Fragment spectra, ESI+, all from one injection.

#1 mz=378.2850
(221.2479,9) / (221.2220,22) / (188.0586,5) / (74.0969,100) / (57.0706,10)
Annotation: Ranked ion formulas (unconfirmed): C19H40NO6+, score 0.30. Fragments with one fitting formula: 74.0969 C4H12N+. It comes off at 214 s.

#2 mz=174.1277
(174.1275,100) <precursor> / (159.1043,9) <C11H13N+•> / (158.0962,2) <C11H12N+ (CH4 lost)> / (146.0961,2) <C10H12N+ (C2H4 lost)> / (146.0603,4) / (145.0883,5) <C10H11N+•>
(144.0812,2) <C10H10N+ (C2H6 lost)> / (132.0808,23) <C9H10N+ (C3H6 lost)> / (128.1058,2) / (118.0653,11) <C8H8N+ (C4H8 lost)> / (106.0659,2) <C7H8N+ (C5H8 lost)> / (57.0341,3)
Annotation: [M+H]+ of C12H15N, probably 2,2,4-Trimethyl-1,2-dihydroquinoline, CC1=CC(C)(C)Nc2ccccc21. Likely class: Quinolines and derivatives. It comes off at 234 s.
Chance of each structure for C12H15N [M+H]+: 2,2,4-Trimethyl-1,2-dihydroquinoline, CC1=CC(C)(C)Nc2ccccc21: 86%; other: 14%

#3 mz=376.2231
(376.2214,10) <precursor> / (263.1388,78) <C14H19N2O3+> / (259.1436,16) <C15H19N2O2+> / (231.1486,46) <C14H19N2O+> / (219.1968,19) / (219.1711,6) <C10H23N2O3+>
(217.1337,32) <C13H17N2O+> / (174.1277,100) <C12H16N+> / (118.0652,29) <C8H8N+> / (106.0654,44) <C7H8N+> / (91.0544,7) <C7H7+> / (86.0967,7) <C5H12N+>
(74.0970,38) <C4H12N+> / (69.0704,13) <C5H9+>
Annotation: Best ion formula, uncertain: C20H30N3O4+. Likely class: Carboxylic acids and derivatives. It comes off at 212 s.

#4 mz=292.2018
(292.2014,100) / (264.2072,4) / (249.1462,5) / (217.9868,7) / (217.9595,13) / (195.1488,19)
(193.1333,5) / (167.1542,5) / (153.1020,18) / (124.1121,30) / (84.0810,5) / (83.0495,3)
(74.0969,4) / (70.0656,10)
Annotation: Ranked ion formulas (unconfirmed): C16H26N3O2+, score 0.82. The first would be C16H25N3O2 as [M+H]+. Assuming C16H26N3O2+: fragments: 264.2072 C15H26N3O+, 195.1488 C11H19N2O+, 193.1333 C11H17N2O+, 167.1542 C10H19N2+, 153.1020 C8H13N2O+, 124.1121 C8H14N+, 84.0810 C5H10N+, 83.0495 C5H7O+, 74.0969 C4H12N+, 70.0656 C4H8N+. Mass differences fit CO to 264.2072. It comes off at 225 s.

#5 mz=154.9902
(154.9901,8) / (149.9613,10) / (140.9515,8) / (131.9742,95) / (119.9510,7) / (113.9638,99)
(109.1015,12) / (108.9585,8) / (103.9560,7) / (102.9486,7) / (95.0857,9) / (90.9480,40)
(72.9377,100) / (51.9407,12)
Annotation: Likely inorganic or metal-containing ion. It comes off at 214 s.

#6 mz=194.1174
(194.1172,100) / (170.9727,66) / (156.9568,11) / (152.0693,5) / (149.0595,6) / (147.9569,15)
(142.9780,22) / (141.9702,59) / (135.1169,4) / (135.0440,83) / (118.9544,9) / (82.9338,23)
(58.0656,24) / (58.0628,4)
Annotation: The ion is C11H16NO2+. A better scan would help confirm this. It comes off at 211 s.

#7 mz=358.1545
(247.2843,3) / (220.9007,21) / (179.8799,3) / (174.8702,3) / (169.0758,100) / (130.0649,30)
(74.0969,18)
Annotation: Ranked ion formulas (unconfirmed): C22H20N3O2+, score 0.83. The first would be C22H19N3O2 as [M+H]+. Assuming C22H20N3O2+: fragments: 169.0758 C11H9N2+, 130.0649 C9H8N+. It comes off at 224 s.

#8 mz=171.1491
(171.1490,86) <precursor> / (141.9700,4) / (113.0596,4) / (89.0713,100) <C3H9N2O+ (C6H10 lost)> / (86.0968,3) / (83.0859,28) <C6H11+ (C3H8N2O lost)>
(72.0449,99) <C3H6NO+ (C6H13N lost)> / (69.0702,4) / (55.0549,12) <C4H7+>
Annotation: Ion C9H19N2O+, likely [M+H]+ of C9H18N2O; structure open. It comes off at 231 s.
Chance of each structure for C9H18N2O [M+H]+: 3-Cyclohexyl-1,1-dimethylurea, CN(C)C(=O)NC1CCCCC1: 28%; other: 72%

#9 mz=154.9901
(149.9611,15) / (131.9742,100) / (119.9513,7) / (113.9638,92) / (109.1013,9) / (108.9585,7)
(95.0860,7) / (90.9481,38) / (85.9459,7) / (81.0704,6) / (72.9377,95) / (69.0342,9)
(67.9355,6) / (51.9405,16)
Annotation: Likely inorganic or metal-containing ion. It comes off at 238 s.

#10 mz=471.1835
(471.1829,100) <precursor> / (385.1478,36) <C16H26NaO9+ (C4H6O2 lost)> / (367.1349,38) / (299.1096,53) <C12H20NaO7+> / (281.0992,99) <C12H18NaO6+> / (213.0730,40) <C8H14NaO5+>
(195.0627,59) <C8H12NaO4+> / (144.9460,3) / (121.9353,3)
Annotation: [M+Na]+ of C20H32O11, probably CC(O)CC(=O)OC(C)CC(=O)OC(C)CC(=O)OC(C)CC(=O)OC(C)CC(=O)O. Likely class: Carboxylic acids and derivatives. It comes off at 238 s.
Chance of each structure for C20H32O11 [M+Na]+: CC(O)CC(=O)OC(C)CC(=O)OC(C)CC(=O)OC(C)CC(=O)OC(C)CC(=O)O: 78%; other: 22%

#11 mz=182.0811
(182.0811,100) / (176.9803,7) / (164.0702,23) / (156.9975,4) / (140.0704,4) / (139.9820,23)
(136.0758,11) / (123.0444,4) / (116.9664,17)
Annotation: Best ion formula, uncertain: C9H12NO3+. It comes off at 220 s.

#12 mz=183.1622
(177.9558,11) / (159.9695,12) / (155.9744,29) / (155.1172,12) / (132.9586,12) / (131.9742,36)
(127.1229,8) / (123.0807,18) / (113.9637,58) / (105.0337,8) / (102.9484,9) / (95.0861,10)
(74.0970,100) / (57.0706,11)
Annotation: Fragments with one fitting formula: 127.1229 C7H15N2+. It comes off at 227 s.

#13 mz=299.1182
(299.1174,100) <precursor> / (271.1227,27) <C19H15N2+ (CO lost)> / (270.1146,3) / (269.1065,3) <C19H13N2+ (CH2O lost)> / (256.0993,7) / (218.8995,7)
(182.0600,13) <C12H8NO+> / (154.0650,31) <C11H8N+> / (143.0728,17) <C10H9N+•> / (142.0647,3) / (130.0651,75) <C9H8N+>
Annotation: Best ion formula, uncertain: C20H15N2O+. It comes off at 213 s.

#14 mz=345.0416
(345.0412,32) <precursor> / (279.0640,8) <C12H12ClN4O2+ (H2O2S lost)> / (264.0418,3) / (190.0376,55) <C6H9ClN3O2+> / (189.0298,4) <C9H5N2O3+> / (175.0151,4)
(156.0113,100) <C6H6NO2S+> / (111.1157,3) / (108.0447,67) <C6H6NO+> / (92.0498,22) <C6H6N+> / (74.0971,8) / (69.0344,4)
(68.0500,8) <C4H6N+>
Annotation: Ion C12H14ClN4O4S+, likely [M+H]+ of C12H13ClN4O4S; structure open. Likely class: Benzene and substituted derivatives. It comes off at 235 s.
Chance of each structure for C12H13ClN4O4S [M+H]+: COc1nc(NS(=O)(=O)c2ccc(N)cc2)c(Cl)c(OC)n1: 22%; other: 78%

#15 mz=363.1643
(303.3353,7) / (218.7994,50) / (155.0695,6) <C8H11O3+> / (87.0445,32) <C4H7O2+> / (74.0968,21) / (69.0341,100) <C4H5O+>
Annotation: Tentatively CC(O)CC(=O)OC(C)CC(=O)OC(C)CC(=O)OC(C)CC(=O)O (C16H26O9, [M+H]+). Likely class: Carboxylic acids and derivatives. A better scan would help confirm this. It comes off at 208 s.
Chance of each structure for C16H26O9 [M+H]+: CC(O)CC(=O)OC(C)CC(=O)OC(C)CC(=O)OC(C)CC(=O)O: 65%; other: 35%

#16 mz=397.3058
(397.3056,100) <precursor> / (341.2425,10) / (303.3308,4) / (256.2267,36) <C15H30NO2+> / (238.2165,12) <C15H28NO+> / (218.9023,6)
(218.8769,24) / (215.1387,18) <C10H19N2O3+> / (124.0758,15) <C7H10NO+> / (98.0967,33) <C6H12N+> / (92.0711,4) <C3H10NO2+> / (81.0704,12) <C6H9+>
(74.0968,3) <C4H12N+> / (74.0607,4) <C3H8NO+>
Annotation: Best ion formula, uncertain: C22H41N2O4+. It comes off at 231 s.

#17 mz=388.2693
(303.3324,4) / (269.0896,4) / (220.1249,26) / (74.0969,100) <C4H12N+> / (65.9314,4) / (57.0703,12) <C4H9+>
Annotation: Best ion formula, uncertain: C20H38NO6+. It comes off at 223 s.

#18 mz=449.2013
(173.0805,5) <C8H13O4+> / (155.0702,14) <C8H11O3+> / (105.0546,4) <C4H9O3+> / (87.0444,21) <C4H7O2+> / (69.0340,100) <C4H5O+>
Annotation: [M+H]+ of C20H32O11, probably CC(O)CC(=O)OC(C)CC(=O)OC(C)CC(=O)OC(C)CC(=O)OC(C)CC(=O)O. Likely class: Carboxylic acids and derivatives. It comes off at 238 s.
Chance of each structure for C20H32O11 [M+H]+: CC(O)CC(=O)OC(C)CC(=O)OC(C)CC(=O)OC(C)CC(=O)OC(C)CC(=O)O: 77%; other: 23%

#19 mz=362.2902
(359.0360,6) / (292.2002,13) / (225.1064,17) / (218.1503,7) / (107.9367,6) / (74.0969,100) <C4H12N+>
(57.0706,10) <C4H9+>
Annotation: Best ion formula, uncertain: C19H40NO5+. A better scan would help confirm this. It comes off at 233 s.

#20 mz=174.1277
(174.1275,100) <precursor> / (159.1041,8) <C11H13N+•> / (158.0960,3) <C11H12N+ (CH4 lost)> / (151.9381,3) / (146.0819,2) / (146.0599,3)
(145.0884,6) <C10H11N+•> / (144.0799,4) <C10H10N+ (C2H6 lost)> / (132.0807,26) <C9H10N+ (C3H6 lost)> / (118.0654,9) <C8H8N+ (C4H8 lost)> / (106.0656,2) <C7H8N+ (C5H8 lost)> / (91.0549,3) <C7H7+ (C5H9N lost)>
(57.0703,2) <C4H9+> / (57.0341,3)
Annotation: [M+H]+ of C12H15N, probably 2,2,4-Trimethyl-1,2-dihydroquinoline, CC1=CC(C)(C)Nc2ccccc21. It comes off at 212 s.
Chance of each structure for C12H15N [M+H]+: 2,2,4-Trimethyl-1,2-dihydroquinoline, CC1=CC(C)(C)Nc2ccccc21: 76%; other: 24%

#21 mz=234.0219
(234.0217,98) <precursor> / (224.8697,14) / (143.1145,5) / (105.0338,100) <C7H5O+> / (88.0221,5)
Annotation: Best ion formula, uncertain: C11H8NO3S+. A better scan would help confirm this. It comes off at 231 s.

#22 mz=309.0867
(309.0863,44) <precursor> / (281.0916,37) <C16H13N2O3+ (CO lost)> / (263.0810,100) <C16H11N2O2+ (CH2O2 lost)> / (235.0859,4) / (206.0833,7)
Annotation: [M+H]+ of C17H12N2O4, probably Flazin, O=C(O)c1cc2c([nH]c3ccccc32)c(-c2ccc(CO)o2)n1. It comes off at 211 s.
Chance of each structure for C17H12N2O4 [M+H]+: Flazin, O=C(O)c1cc2c([nH]c3ccccc32)c(-c2ccc(CO)o2)n1: 76%; other: 24%

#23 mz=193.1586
(193.1585,100) <precursor> / (176.1066,15) / (175.1483,14) <C13H19+ (H2O lost)> / (170.9729,17) / (141.9701,13) / (137.0960,96) <C9H13O+ (C4H8 lost)>
(135.1167,8) <C10H15+ (C3H6O lost)> / (123.0805,15) <C8H11O+ (C5H10 lost)> / (121.1013,8) <C9H13+ (C4H8O lost)> / (119.0856,10) <C9H11+ (C4H10O lost)> / (109.1013,11) <C8H13+ (C5H8O lost)> / (107.0861,8) <C8H11+ (C5H10O lost)>
(95.0858,14) <C7H11+ (C6H10O lost)> / (69.0705,48) <C5H9+>
Annotation: Ion C13H21O+, likely [M+H]+ of C13H20O; structure open. It comes off at 220 s.
Chance of each structure for C13H20O [M+H]+: Ionone, CC(=O)C=CC1C(C)=CCCC1(C)C: 42%; 3,5,5-trimethyl-6-(2-methylprop-1-enyl)cyclohex-3-en-1-one, CC(C)=CC1C(=O)CC(C)=CC1(C)C: 4%; other: 54%

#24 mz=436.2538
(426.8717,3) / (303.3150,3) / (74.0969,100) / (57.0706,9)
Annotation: Ranked ion formulas (unconfirmed): C20H38NO9+, score 0.30. Fragments with one fitting formula: 74.0969 C4H12N+. It comes off at 212 s.

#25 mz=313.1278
(298.0468,30) / (149.0596,100) <C9H9O2+> / (93.0702,4) / (69.0339,3)
Annotation: Best ion formula, uncertain: C15H21O7+. It comes off at 234 s.

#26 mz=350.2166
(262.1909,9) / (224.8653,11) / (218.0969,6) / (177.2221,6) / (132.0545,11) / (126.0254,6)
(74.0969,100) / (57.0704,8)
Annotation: Ranked ion formulas (unconfirmed): C16H32NO7+, score 0.21. Fragments with one fitting formula: 74.0969 C4H12N+. It comes off at 214 s.

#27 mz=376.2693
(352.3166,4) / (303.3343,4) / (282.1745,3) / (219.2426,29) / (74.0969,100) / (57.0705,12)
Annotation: Ranked ion formulas (unconfirmed): C19H38NO6+, score 0.27. Fragments with one fitting formula: 74.0969 C4H12N+. It comes off at 217 s.

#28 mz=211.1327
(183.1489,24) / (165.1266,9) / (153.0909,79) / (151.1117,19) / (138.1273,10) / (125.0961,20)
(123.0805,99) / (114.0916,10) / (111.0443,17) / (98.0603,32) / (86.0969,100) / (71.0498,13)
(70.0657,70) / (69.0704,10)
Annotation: Mass differences fit C2H4O2 to 151.1117. Fragments with one fitting formula: 151.1117 C10H15O+, 138.1273 C9H16N+, 125.0961 C8H13O+, 123.0805 C8H11O+, 111.0443 C6H7O2+, 86.0969 C5H12N+, 69.0704 C5H9+. It comes off at 226 s.

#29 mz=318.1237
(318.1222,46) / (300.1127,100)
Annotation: Ranked ion formulas (unconfirmed): C19H16N3O2+, score 0.73. The first would be C19H15N3O2 as [M+H]+. Mass differences fit H2O to 300.1127. It comes off at 212 s.

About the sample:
Source: Bacillus subtilis
Mass spectrometer: Q Exactive HF
Preparation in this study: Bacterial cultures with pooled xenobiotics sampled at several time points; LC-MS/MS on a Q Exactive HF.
Sample: time: time point 0; method: Q Exactive HF
Project: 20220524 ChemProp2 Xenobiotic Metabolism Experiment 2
